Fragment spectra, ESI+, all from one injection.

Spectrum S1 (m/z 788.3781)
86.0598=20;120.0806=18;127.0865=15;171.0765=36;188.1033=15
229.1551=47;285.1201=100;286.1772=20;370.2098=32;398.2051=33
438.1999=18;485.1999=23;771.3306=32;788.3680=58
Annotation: Small ions: 171.0765 C7H11N2O3+, 127.0865 C6H11N2O+, 120.0806 C8H10N+, 86.0598 C4H8NO+. No formula scored well. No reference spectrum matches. Retention time: 3.7 min.

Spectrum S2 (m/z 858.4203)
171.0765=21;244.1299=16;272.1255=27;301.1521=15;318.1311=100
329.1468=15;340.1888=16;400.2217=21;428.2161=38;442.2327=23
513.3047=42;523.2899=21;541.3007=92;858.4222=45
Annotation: Small ions: 171.0765 C7H11N2O3+. No formula scored well. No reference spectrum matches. Retention time: 3.7 min.

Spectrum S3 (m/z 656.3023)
86.0596=6 C4H8NO+;86.0960=8 C5H12N+;127.0862=5 C6H11N2O+;132.0651=5 C5H10NO3+;171.0759=4 C7H11N2O3+
189.0863=4;260.1236=3;282.1429=3;369.1534=5;440.1907=16
450.1961=3;452.2115=17;539.2587=8 C25H36N6NaO6+;656.3008=100 C29H43N7NaO9+ (precursor)
Annotation: Ion formula probably C29H43N7NaO9+. Another ion of the same compound would help confirm this. Retention time: 3.6 min.

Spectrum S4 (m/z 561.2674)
86.0600=5 C4H8NO+;120.0808=9 C8H10N+;127.0501=3;127.0865=26 C6H11N2O+;129.1022=5 C6H13N2O+
132.0655=9 C5H10NO3+;155.0815=14 C7H11N2O2+;171.0766=8 C7H11N2O3+;231.1496=4 C14H19N2O+;263.1392=100 C14H19N2O3+
270.1454=5 C12H20N3O4+;320.1608=23 C16H22N3O4+;404.2296=4;435.2242=3
Annotation: C26H37N6O8+; most likely C26H36N6O8 as [M+H]+. No structure assigned. Likely class: Polypeptides. This scan alone may not settle the call. Retention time: 3.6 min.
Chance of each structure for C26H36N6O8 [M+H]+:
- NCC(=O)N1CCCC1C(=O)NC(CO)C(=O)NCC(=O)N1CCCC1C(=O)NC(Cc1ccccc1)C(=O)O (in silico), p=17%
- not listed, p=83%

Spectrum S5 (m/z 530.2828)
86.0600=9 C4H8NO+;86.0964=48 C5H12N+;116.0707=7 C5H10NO2+;120.0808=8 C8H10N+;132.0657=47 C5H10NO3+
143.1181=12 C7H15N2O+;171.0768=11 C7H11N2O3+;183.1134=12 C9H15N2O2+;201.1239=85 C9H17N2O3+;229.1192=45 C10H17N2O4+
245.1505=9 C11H21N2O4+;286.1412=100 C14H22O6+•;371.2310=29;399.2265=17
Annotation: Ion formula probably C23H40N5O9+. Retention time: 3.9 min.
Chance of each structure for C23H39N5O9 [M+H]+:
- CCC(C)C(N)C(=O)NC(CC(=O)O)C(=O)NC(CC(C)C)C(=O)NCC(=O)N1CC(O)CC1C(=O)O (in silico), p=15%
- not listed, p=85%

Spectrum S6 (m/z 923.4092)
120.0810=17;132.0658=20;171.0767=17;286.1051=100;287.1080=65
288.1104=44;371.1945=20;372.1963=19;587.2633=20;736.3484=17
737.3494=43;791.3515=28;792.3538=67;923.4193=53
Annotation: Small ions: 171.0767 C7H11N2O3+, 132.0658 C5H10NO3+, 120.0810 C8H10N+. No formula scored well. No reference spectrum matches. Retention time: 3.8 min.

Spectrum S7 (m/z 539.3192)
72.0807=9 C4H10N+;86.0600=24 C4H8NO+;86.0964=16 C5H12N+;120.0808=70 C8H10N+;121.0842=8
127.0866=27 C6H11N2O+;132.0655=100 C5H10NO3+;155.0815=24 C7H11N2O2+;169.1336=11 C9H17N2O+;183.1494=22 C10H19N2O+
254.1502=14 C12H20N3O3+;272.1609=18 C12H22N3O4+;329.1821=21 C14H25N4O5+;539.3175=8 C25H43N6O7+ (precursor)
Annotation: C25H43N6O7+; most likely C25H42N6O7 as [M+H]+. No structure assigned. Likely class: Polypeptides. This scan alone may not settle the call. Retention time: 3.4 min.

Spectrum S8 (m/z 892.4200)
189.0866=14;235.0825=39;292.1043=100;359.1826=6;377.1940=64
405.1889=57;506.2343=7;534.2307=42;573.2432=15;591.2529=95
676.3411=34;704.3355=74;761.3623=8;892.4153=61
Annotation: No formula scored well. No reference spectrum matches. Retention time: 3.5 min.

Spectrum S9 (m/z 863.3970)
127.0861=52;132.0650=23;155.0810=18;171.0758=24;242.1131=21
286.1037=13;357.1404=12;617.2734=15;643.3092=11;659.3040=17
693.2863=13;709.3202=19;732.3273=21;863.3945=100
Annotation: Small ions: 171.0758 C7H11N2O3+, 132.0650 C5H10NO3+. No formula scored well. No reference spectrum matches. Retention time: 3.7 min.

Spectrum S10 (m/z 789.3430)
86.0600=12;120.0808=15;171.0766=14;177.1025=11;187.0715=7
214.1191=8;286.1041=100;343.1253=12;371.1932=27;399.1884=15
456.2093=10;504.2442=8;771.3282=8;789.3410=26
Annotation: Small ions: 171.0766 C7H11N2O3+, 120.0808 C8H10N+, 86.0600 C4H8NO+. No formula scored well. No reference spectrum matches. Retention time: 3.8 min.

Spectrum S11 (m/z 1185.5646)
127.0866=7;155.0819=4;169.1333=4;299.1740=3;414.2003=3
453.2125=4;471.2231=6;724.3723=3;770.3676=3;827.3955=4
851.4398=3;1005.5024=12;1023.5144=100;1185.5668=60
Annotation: Losses from the precursor: C6H12O6 to 1005.5024. Small ions: 127.0866 C6H11N2O+. No formula scored well. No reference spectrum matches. Retention time: 3.7 min.

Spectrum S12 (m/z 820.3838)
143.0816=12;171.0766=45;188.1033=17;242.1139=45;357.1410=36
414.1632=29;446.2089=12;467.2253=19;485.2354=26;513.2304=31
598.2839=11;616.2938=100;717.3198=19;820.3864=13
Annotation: Small ions: 171.0766 C7H11N2O3+, 143.0816 C6H11N2O2+. No formula scored well. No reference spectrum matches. Retention time: 3.9 min.

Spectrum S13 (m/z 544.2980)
72.0808=11 C4H10N+;86.0600=15 C4H8NO+;86.0964=68 C5H12N+;132.0656=49 C5H10NO3+;143.1180=10 C7H15N2O+
215.1393=38 C10H19N2O3+;229.1551=8 C11H21N2O3+;230.1579=7;243.1344=58 C11H19N2O4+;244.1298=7 C10H18N3O4+
282.1456=8 C13H20N3O4+;300.1560=100 C13H22N3O5+;385.2452=43 C18H33N4O5+;413.2398=24 C19H33N4O6+
Annotation: Ion formula probably C24H42N5O9+. Retention time: 3.5 min.

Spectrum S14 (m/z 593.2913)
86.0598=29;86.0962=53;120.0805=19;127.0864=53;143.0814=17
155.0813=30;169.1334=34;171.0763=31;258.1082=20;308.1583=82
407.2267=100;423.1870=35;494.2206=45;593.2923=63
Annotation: Small ions: 171.0763 C7H11N2O3+, 169.1334 C9H17N2O+, 155.0813 C7H11N2O2+, 143.0814 C6H11N2O2+, 127.0864 C6H11N2O+, 120.0805 C8H10N+, 86.0962 C5H12N+, 86.0598 C4H8NO+. No formula scored well. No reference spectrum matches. Retention time: 3.7 min.

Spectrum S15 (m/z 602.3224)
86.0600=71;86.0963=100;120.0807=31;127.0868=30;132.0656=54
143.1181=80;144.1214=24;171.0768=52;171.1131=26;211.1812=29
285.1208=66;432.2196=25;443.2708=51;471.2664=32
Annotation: Small ions: 171.1131 C8H15N2O2+, 171.0768 C7H11N2O3+, 143.1181 C7H15N2O+, 132.0656 C5H10NO3+, 127.0868 C6H11N2O+, 120.0807 C8H10N+, 86.0963 C5H12N+, 86.0600 C4H8NO+. No formula scored well. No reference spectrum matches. Retention time: 3.7 min.

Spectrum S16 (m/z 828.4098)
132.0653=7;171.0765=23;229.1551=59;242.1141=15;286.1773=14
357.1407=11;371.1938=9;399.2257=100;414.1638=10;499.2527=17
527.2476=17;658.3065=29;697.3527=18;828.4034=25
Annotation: Small ions: 171.0765 C7H11N2O3+, 132.0653 C5H10NO3+. No formula scored well. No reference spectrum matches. Retention time: 3.4 min.

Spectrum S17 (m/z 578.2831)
86.0600=6 C4H8NO+;86.0964=20 C5H12N+;120.0808=59 C8H10N+;132.0656=38 C5H10NO3+;143.1179=9 C7H15N2O+
186.0915=5 C12H12NO+;187.0713=4;245.1497=4;249.1237=51 C13H17N2O3+;277.1188=66 C14H17N2O4+
316.1296=5 C16H18N3O4+;334.1400=100 C16H20N3O5+;419.2293=37;447.2240=21 C22H31N4O6+
Annotation: Ion formula probably C27H40N5O9+. Retention time: 3.8 min.

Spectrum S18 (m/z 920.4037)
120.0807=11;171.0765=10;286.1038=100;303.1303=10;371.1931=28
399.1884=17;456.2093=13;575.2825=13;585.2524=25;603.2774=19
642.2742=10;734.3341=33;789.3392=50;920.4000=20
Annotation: Small ions: 171.0765 C7H11N2O3+, 120.0807 C8H10N+. No formula scored well. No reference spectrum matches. Retention time: 3.7 min.

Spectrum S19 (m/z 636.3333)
171.0763=3 C7H11N2O3+;242.1136=4 C10H16N3O4+;243.1165=3 C19H15+;307.1744=3;335.1693=3
352.1951=2;353.1794=3;381.1755=4;420.2588=25;432.2364=2
466.2637=5;480.2419=3;579.3115=13;636.3323=100 C27H47N7NaO9+ (precursor)
Annotation: C27H47N7NaO9+; most likely C27H47N7O9 as [M+Na]+. No structure assigned. Retention time: 3.6 min.

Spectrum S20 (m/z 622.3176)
84.0803=2 C5H10N+;86.0597=7 C4H8NO+;86.0961=6 C5H12N+;120.0801=3 C8H10N+;127.0863=3 C6H11N2O+
132.0653=7 C5H10NO3+;171.0765=4 C7H11N2O3+;320.1282=6;335.1691=6;339.1633=3
434.2376=19;452.2117=14;505.2745=6 C22H38N6NaO6+;622.3169=100 C26H45N7NaO9+ (precursor)
Annotation: C26H45N7NaO9+; most likely C26H45N7O9 as [M+Na]+. No structure assigned. Another ion of the same compound would help confirm this. Retention time: 3.5 min.

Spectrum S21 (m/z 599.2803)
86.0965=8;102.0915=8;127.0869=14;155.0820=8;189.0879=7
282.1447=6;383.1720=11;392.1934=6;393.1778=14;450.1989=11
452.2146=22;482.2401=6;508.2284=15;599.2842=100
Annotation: Small ions: 155.0820 C7H11N2O2+, 127.0869 C6H11N2O+, 102.0915 C5H12NO+, 86.0965 C5H12N+. No formula scored well. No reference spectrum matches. Retention time: 3.5 min.

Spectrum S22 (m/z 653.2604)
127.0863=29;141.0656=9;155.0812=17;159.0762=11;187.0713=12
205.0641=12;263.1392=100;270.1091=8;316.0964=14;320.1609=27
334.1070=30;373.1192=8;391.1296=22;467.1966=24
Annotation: Small ions: 159.0762 C6H11N2O3+, 155.0812 C7H11N2O2+, 141.0656 C6H9N2O2+, 127.0863 C6H11N2O+. No formula scored well. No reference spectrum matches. Retention time: 3.6 min.

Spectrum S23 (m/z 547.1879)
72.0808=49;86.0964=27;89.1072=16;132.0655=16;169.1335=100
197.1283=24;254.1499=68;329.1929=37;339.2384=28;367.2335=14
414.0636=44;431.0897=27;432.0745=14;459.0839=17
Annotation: Small ions: 169.1335 C9H17N2O+, 132.0655 C5H10NO3+, 89.1072 C4H13N2+, 86.0964 C5H12N+, 72.0808 C4H10N+. No formula scored well. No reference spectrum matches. Retention time: 3.8 min.

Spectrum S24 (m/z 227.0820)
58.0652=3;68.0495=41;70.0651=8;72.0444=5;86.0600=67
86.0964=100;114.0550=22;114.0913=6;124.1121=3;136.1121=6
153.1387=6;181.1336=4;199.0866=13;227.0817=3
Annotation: Ion formula probably C13H11N2O2+. This spectrum alone may not be enough to confirm it. Retention time: 3.5 min.

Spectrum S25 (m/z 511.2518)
70.0651=70 C4H8N+;86.0964=4 C5H12N+;127.0866=25 C6H11N2O+;155.0815=13 C7H11N2O2+;183.1493=6 C10H19N2O+
198.0874=6 C8H12N3O3+;226.0825=16 C9H12N3O4+;229.1549=100 C11H21N2O3+;283.1040=13 C11H15N4O5+;286.1765=22 C13H24N3O4+
380.1566=4
Annotation: Ion formula probably C22H35N6O8+. Retention time: 3.6 min.

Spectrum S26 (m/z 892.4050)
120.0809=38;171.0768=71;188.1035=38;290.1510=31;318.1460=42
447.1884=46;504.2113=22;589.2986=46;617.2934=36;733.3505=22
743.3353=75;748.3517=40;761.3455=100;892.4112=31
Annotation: Small ions: 171.0768 C7H11N2O3+, 120.0809 C8H10N+. No formula scored well. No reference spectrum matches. Retention time: 3.9 min.

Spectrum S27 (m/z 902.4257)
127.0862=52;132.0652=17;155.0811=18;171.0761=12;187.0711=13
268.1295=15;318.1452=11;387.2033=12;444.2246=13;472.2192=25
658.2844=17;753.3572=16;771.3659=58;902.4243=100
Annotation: Small ions: 171.0761 C7H11N2O3+, 132.0652 C5H10NO3+. No formula scored well. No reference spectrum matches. Retention time: 3.9 min.

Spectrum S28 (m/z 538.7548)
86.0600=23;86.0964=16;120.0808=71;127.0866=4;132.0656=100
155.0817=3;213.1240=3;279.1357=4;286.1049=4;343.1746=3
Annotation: Small ions: 132.0656 C5H10NO3+, 120.0808 C8H10N+, 86.0964 C5H12N+, 86.0600 C4H8NO+. No formula scored well. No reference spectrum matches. Retention time: 3.4 min.

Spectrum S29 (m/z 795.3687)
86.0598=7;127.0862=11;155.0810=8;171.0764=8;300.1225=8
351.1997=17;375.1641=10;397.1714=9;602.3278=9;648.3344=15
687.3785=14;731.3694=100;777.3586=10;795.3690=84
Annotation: Losses from the precursor: H2O to 777.3586. Small ions: 171.0764 C7H11N2O3+, 86.0598 C4H8NO+. No formula scored well. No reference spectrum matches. Retention time: 3.5 min.

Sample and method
Organism or sample type: Burkholderia
Instrument: Orbitrap ID-X
Preparation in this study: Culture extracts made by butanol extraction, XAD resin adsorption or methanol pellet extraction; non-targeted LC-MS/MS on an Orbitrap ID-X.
Method: Orbitrap ID-X LC-MS/MS
Extract: methanol pellet extraction
Medium: 2S4G
Data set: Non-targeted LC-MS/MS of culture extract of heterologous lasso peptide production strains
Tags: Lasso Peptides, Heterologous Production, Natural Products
